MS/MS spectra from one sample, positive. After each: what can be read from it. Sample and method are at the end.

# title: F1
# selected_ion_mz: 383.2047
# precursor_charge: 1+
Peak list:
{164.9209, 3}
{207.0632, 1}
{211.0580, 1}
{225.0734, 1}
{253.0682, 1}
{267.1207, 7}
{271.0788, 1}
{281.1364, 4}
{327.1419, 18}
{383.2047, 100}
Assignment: Mass differences fit C4H8 to 327.1419. Fragment formulas: 327.1419 C14H24NaO7+, 281.1364 C13H22NaO5+, 267.1207 C12H20NaO5+, 207.0632 C9H12NaO4+. Likely Tributyl citrate, CCCCOC(=O)CC(O)(CC(=O)OCCCC)C(=O)OCCCC (C18H32O7, [M+Na]+). Estimated probability 0.88. tR 34.7 min. Energy setting: 27.5.
Ranked candidates for C18H32O7 [M+Na]+: Tributyl citrate, CCCCOC(=O)CC(O)(CC(=O)OCCCC)C(=O)OCCCC 0.88 | tris(2-methylpropyl) 2-hydroxypropane-1,2,3-tricarboxylate, CC(C)COC(=O)CC(O)(CC(=O)OCC(C)C)C(=O)OCC(C)C 0.06 | none of these 0.06

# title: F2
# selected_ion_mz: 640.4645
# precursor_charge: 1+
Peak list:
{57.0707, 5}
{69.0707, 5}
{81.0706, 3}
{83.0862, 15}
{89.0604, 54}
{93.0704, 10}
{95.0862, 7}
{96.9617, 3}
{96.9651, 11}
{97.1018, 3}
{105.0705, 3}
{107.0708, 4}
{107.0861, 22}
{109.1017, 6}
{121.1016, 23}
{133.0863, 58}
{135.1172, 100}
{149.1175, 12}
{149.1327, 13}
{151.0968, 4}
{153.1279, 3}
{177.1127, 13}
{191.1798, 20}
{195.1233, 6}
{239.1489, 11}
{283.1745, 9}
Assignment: Best ion formula, uncertain: C32H66NO11+. This spectrum alone may not be enough to confirm it. Estimated probability 0.79. tR 34.7 min. Energy setting: 27.5.

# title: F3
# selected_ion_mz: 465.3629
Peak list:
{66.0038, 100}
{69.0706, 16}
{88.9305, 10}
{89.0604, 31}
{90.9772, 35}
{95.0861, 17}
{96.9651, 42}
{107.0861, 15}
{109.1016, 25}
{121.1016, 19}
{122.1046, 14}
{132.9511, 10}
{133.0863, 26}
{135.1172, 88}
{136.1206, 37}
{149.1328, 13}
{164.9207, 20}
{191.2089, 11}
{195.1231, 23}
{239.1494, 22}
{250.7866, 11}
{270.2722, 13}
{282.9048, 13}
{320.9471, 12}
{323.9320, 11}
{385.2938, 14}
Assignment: By mass alone: 135.1172 C10H15+, 133.0863 C6H13O3+, 121.1016 C9H13+, 109.1016 C8H13+, 89.0604 C4H9O2+. No formula scored well. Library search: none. tR 34.6 min. Energy setting: 27.5.

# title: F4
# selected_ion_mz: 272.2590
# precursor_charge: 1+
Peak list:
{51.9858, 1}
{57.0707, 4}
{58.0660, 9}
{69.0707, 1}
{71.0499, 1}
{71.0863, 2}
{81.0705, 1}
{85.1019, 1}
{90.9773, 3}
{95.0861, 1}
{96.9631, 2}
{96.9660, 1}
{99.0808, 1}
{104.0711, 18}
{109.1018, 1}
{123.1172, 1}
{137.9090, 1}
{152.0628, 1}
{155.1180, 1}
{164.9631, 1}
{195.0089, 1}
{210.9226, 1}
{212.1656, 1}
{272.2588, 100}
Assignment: Peaks explained: 104.0711 C4H10NO2+, 58.0660 C3H8N+. Tentatively 2-(Dodecyldimethylammonio)acetate, CCCCCCCCCCCC[N+](C)(C)CC(=O)[O-] or a related isomer (C16H33NO2, [M+H]+). Likely class: Carboxylic acids and derivatives. Estimated probability 0.67. tR 34.5 min. Energy setting: 27.5.
Ranked candidates for C16H33NO2 [M+H]+: 2-(Dodecyldimethylammonio)acetate, CCCCCCCCCCCC[N+](C)(C)CC(=O)[O-] 0.67 | none of these 0.33

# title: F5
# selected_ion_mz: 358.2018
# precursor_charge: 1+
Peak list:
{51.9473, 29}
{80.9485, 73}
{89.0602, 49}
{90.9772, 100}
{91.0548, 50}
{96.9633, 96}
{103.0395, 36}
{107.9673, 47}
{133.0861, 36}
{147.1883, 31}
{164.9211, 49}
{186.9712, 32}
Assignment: Best ion formula, uncertain: C21H28NO4+. This scan alone may not settle the call. Some main peaks are unassigned, so the spectrum may be mixed. The spectrum may be mixed. tR 34.6 min. Energy setting: 27.5.

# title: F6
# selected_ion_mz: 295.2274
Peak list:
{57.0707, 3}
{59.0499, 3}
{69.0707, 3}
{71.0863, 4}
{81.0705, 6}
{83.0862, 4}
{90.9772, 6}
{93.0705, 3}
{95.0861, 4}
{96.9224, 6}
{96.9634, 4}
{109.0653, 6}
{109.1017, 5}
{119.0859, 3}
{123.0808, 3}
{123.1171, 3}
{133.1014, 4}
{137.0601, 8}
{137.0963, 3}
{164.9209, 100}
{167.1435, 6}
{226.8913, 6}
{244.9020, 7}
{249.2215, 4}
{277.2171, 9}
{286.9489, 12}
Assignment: Main product ions: 277.2171 C18H29O2+, 137.0601 C8H9O2+. C18H31O3+; most likely C18H30O3 as [M+H]+. No structure assigned. Some main peaks are unassigned, so the spectrum may be mixed. The spectrum may be mixed. tR 34.6 min. Energy setting: 27.5.

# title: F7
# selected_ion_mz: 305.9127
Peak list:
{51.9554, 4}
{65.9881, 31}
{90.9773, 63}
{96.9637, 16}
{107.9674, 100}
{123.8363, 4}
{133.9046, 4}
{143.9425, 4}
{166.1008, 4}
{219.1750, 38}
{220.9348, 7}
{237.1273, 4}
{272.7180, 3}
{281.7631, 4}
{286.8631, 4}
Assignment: Likely inorganic or metal-containing ion. Estimated probability 0.80. tR 34.6 min. Energy setting: 27.5.

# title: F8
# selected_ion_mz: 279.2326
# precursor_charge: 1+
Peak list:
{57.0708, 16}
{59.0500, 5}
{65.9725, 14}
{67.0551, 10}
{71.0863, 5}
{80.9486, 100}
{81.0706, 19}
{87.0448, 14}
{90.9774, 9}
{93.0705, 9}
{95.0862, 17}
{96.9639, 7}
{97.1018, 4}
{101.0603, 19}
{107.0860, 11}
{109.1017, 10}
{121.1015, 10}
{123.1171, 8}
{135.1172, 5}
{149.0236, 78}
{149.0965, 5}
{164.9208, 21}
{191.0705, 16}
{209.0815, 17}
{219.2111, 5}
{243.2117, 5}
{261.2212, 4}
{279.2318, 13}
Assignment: The ion is C18H31O2+. This scan alone may not settle the call. Some main peaks are unassigned, so the spectrum may be mixed. The spectrum may be mixed. tR 34.6 min. Energy setting: 27.5.

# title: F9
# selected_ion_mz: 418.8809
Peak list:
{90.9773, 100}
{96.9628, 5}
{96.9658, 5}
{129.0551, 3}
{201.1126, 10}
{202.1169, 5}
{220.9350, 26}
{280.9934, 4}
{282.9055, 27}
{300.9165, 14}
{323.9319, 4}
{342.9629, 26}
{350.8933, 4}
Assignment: Likely inorganic or metal-containing ion. Estimated probability 0.80. tR 34.5 min. Energy setting: 27.5.

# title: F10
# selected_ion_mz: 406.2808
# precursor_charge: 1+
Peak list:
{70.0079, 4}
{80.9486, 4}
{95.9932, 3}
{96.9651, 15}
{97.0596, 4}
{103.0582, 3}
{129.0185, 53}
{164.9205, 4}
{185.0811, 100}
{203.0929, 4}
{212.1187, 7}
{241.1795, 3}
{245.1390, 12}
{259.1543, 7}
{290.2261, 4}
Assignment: Main product ions: 259.1543 C13H23O5+, 245.1390 C12H21O5+, 185.0811 C9H13O4+, 129.0185 C5H5O4+. Tentatively CCCCCCOC(=O)C(O)(CC(=O)OCCCC)CC(=O)OCCCC or a related isomer (C20H36O7, [M+NH4]+). Estimated probability 0.52. tR 34.7 min. Energy setting: 27.5.
Ranked candidates for C20H36O7 [M+NH4]+: CCCCCCOC(=O)C(O)(CC(=O)OCCCC)CC(=O)OCCCC 0.24 | CCCCCCOC(=O)CC(O)(CC(=O)OCCCC)C(=O)OCCCC (in silico) 0.07 | none of these 0.69

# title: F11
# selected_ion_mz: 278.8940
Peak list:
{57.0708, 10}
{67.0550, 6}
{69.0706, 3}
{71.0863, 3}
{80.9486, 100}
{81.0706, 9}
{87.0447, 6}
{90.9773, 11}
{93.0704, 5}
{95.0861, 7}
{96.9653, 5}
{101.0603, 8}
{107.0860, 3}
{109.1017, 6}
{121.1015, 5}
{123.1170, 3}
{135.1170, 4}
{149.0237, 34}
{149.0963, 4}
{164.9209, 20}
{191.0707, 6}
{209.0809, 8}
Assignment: By mass alone: 67.0550 C5H7+. No formula scored well. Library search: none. The spectrum may be mixed. tR 34.5 min. Energy setting: 27.5.

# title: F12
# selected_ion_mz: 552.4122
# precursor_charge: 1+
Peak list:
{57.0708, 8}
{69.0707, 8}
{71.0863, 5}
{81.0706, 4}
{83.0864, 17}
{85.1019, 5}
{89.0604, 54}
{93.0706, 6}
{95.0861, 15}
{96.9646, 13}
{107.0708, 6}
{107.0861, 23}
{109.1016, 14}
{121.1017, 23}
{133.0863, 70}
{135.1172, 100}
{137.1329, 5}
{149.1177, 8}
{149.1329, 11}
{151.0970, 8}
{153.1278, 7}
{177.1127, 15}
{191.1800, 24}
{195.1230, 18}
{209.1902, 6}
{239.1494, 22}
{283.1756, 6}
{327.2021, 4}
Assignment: Fragments: 191.1800 C14H23+, 135.1172 C10H15+, 133.0863 C6H13O3+, 121.1017 C9H13+, 107.0861 C8H11+, 89.0604 C4H9O2+. Best ion formula, uncertain: C28H58NO9+. Estimated probability 0.64. tR 34.6 min. Energy setting: 27.5.

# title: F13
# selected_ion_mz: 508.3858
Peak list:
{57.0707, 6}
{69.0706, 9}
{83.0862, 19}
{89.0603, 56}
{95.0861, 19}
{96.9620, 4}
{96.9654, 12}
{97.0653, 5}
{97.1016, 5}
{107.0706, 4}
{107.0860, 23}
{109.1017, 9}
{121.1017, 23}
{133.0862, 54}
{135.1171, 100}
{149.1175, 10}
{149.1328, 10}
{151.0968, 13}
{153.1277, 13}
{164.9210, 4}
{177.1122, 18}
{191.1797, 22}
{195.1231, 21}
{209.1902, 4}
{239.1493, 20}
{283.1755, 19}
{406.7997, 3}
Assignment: Fragment formulas: 191.1797 C14H23+, 135.1171 C10H15+, 133.0862 C6H13O3+, 121.1017 C9H13+, 107.0860 C8H11+, 89.0603 C4H9O2+. C26H54NO8+; most likely C26H50O8 as [M+NH4]+. No structure assigned. Estimated probability 0.78. tR 34.7 min. Energy setting: 27.5.

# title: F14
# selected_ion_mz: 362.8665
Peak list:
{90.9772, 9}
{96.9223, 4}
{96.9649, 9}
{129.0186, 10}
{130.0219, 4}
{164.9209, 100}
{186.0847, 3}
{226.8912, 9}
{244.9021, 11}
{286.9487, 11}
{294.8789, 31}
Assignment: Likely inorganic or metal-containing ion. Estimated probability 0.80. tR 34.6 min. Energy setting: 27.5.

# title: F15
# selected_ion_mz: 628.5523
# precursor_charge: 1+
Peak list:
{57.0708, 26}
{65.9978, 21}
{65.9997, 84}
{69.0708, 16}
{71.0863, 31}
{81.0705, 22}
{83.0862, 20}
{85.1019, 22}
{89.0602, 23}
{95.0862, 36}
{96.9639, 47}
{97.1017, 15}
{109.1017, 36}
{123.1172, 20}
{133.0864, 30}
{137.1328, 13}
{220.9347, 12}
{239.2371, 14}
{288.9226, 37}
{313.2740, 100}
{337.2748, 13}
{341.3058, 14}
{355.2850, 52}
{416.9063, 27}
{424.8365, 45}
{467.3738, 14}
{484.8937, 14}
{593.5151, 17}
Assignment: Fragments: 355.2850 C21H39O4+, 109.1017 C8H13+, 95.0862 C7H11+, 71.0863 C5H11+. Best ion formula, uncertain: C37H74NO6+. Estimated probability 0.87. tR 34.6 min. Energy setting: 27.5.

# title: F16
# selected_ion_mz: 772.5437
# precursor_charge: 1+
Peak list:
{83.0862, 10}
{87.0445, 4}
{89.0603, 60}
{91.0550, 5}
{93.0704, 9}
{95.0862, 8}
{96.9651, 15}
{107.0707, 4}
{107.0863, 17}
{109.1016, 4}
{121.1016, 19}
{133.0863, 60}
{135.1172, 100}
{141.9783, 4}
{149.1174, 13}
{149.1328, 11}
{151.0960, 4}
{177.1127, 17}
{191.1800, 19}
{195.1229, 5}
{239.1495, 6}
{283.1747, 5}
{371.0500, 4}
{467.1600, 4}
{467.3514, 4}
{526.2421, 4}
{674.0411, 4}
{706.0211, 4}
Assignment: Best ion formula, uncertain: C38H78NO14+. This spectrum alone may not be enough to confirm it. Estimated probability 0.80. tR 34.5 min. Energy setting: 27.5.

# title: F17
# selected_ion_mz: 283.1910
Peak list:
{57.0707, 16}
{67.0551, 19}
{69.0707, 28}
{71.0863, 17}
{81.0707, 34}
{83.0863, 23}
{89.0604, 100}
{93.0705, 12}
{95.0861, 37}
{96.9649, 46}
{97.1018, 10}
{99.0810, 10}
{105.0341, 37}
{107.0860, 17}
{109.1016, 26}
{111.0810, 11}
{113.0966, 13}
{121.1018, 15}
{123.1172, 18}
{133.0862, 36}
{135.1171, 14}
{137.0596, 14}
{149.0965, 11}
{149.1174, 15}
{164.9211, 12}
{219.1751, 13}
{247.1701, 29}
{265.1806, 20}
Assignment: Main product ions: 247.1701 C16H23O2+, 105.0341 C7H5O+, 95.0861 C7H11+, 81.0707 C6H9+. C16H27O4+; most likely C16H26O4 as [M+H]+. No structure assigned. Estimated probability 0.85. The spectrum may be mixed. tR 34.5 min. Energy setting: 27.5.

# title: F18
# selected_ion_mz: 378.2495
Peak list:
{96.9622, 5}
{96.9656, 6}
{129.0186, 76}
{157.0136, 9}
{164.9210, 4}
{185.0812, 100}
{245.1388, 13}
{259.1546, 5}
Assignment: Likely Tributyl citrate, CCCCOC(=O)CC(O)(CC(=O)OCCCC)C(=O)OCCCC (C18H32O7, [M+NH4]+). Estimated probability 0.73. tR 34.6 min. Energy setting: 27.5.
Ranked candidates for C18H32O7 [M+NH4]+: Tributyl citrate, CCCCOC(=O)CC(O)(CC(=O)OCCCC)C(=O)OCCCC 0.73 | tris(2-methylpropyl) 2-hydroxypropane-1,2,3-tricarboxylate, CC(C)COC(=O)CC(O)(CC(=O)OCC(C)C)C(=O)OCC(C)C 0.05 | dibutyl 2-(1-butylperoxyethenyl)-2-hydroxybutanedioate, C=C(OOCCCC)C(O)(CC(=O)OCCCC)C(=O)OCCCC 0.03 | none of these 0.19

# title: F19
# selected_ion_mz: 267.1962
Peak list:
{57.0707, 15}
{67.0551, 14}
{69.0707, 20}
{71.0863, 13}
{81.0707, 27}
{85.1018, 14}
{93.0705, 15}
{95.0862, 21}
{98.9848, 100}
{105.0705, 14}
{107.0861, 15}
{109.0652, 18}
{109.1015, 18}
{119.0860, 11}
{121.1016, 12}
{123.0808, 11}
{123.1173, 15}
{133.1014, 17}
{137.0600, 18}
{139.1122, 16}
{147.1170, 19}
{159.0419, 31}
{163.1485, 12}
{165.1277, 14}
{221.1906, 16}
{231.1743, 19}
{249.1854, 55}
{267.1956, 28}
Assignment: Mass differences fit H2O to 249.1854, CH2O2 to 221.1906. Peaks explained: 249.1854 C16H25O2+, 81.0707 C6H9+. The ion is C16H27O3+. Estimated probability 0.92. tR 34.6 min. Energy setting: 27.5.
Ranked candidates for C16H26O3 [M+H]+: 3-[(E)-dodec-2-enyl]oxolane-2,5-dione, CCCCCCCCCC=CCC1CC(=O)OC1=O 0.11 | none of these 0.89

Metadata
Species: Homo sapiens
Acquired on: Thermo Q Exactive Orbitrap
Extract: acetonitrile phase (polar lipids)
Material: adipose tissue
Clinical group: healthy
Sample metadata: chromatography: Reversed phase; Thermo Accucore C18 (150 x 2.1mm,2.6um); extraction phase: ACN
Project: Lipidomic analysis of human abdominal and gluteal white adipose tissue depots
